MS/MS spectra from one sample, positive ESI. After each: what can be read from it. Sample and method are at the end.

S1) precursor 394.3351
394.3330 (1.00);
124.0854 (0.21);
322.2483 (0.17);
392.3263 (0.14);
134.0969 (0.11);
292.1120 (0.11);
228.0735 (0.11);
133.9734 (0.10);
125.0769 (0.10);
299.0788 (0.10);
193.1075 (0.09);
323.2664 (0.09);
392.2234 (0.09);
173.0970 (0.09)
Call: Small ions: 134.0969 C9H12N+. Elutes at 621 s.

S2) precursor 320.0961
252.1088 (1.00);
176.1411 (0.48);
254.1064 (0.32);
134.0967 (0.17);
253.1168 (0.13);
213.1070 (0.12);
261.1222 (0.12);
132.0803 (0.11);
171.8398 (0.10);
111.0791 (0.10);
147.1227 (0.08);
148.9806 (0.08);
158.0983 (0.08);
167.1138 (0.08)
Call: Small ions: 134.0967 C9H12N+, 132.0803 C9H10N+. Elutes at 639 s.

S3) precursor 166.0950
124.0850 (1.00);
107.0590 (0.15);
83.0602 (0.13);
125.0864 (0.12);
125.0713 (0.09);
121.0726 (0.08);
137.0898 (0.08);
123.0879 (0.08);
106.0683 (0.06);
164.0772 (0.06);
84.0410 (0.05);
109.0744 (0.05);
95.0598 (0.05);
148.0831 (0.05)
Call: Neutral losses: C2H2O to 124.0850. Small ions: 83.0602 C4H7N2+. Elutes at 640 s.

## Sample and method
The study covers: Homo sapiens, Rattus norvegicus
MS platform: maXis
Preparation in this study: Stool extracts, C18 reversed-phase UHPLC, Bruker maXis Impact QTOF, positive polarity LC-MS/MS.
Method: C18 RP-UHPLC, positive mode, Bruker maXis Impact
Material: stool
Project: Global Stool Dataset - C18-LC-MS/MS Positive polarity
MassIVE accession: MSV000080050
